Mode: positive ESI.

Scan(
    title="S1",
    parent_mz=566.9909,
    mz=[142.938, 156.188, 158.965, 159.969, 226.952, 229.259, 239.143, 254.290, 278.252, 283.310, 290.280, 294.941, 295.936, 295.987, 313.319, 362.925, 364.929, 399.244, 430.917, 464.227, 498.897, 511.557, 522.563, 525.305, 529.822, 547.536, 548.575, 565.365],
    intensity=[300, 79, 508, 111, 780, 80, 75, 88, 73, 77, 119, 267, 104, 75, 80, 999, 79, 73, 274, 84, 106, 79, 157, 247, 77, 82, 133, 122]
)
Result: Likely inorganic or metal-containing ion. A better scan would help confirm this. Confidence 0.72. Retention 678 s.

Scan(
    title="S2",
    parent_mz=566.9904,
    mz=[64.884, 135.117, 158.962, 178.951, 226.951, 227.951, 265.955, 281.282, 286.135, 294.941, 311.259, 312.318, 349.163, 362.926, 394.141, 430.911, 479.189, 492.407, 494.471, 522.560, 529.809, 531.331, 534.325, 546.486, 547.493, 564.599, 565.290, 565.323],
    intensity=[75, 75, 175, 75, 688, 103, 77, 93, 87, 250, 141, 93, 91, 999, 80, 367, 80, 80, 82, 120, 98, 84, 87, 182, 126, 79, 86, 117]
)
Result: Likely inorganic or metal-containing ion. A better scan would help confirm this. Confidence 0.73. Retention 710 s.

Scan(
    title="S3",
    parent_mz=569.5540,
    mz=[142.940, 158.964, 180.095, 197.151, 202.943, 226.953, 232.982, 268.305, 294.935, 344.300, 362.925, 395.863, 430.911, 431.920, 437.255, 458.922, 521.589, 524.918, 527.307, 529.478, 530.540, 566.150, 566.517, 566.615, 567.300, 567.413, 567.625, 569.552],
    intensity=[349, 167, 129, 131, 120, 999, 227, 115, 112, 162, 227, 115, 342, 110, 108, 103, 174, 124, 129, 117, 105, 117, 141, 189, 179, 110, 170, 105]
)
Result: Likely inorganic or metal-containing ion. A better scan would help confirm this. Confidence 0.76. Retention 680 s.

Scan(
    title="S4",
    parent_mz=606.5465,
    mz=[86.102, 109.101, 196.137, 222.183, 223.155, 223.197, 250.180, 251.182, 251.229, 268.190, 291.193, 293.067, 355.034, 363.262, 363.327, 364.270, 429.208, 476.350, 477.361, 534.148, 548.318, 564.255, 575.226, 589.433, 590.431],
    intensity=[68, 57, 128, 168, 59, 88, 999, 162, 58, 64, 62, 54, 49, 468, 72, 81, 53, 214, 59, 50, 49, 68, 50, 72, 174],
    assignment=["", "C8H13+", "", "C14H24NO+", "", "", "C15H24NO2+", "", "", "C15H26NO3+", "C18H27O3+", "", "", "", "C24H43O2+", "", "", "", "", "", "", "", "", "", ""]
)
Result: Best ion formula, uncertain: C38H72NO4+. Confidence 0.55. Retention 290 s.

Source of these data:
Organism: Cyanobacteria
MS platform: maXis
Preparation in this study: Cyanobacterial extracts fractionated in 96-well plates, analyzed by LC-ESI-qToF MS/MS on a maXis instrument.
Sample: method: LC-ESI-qToF MS/MS, maXis
Title: Cyanobacteria
Accession: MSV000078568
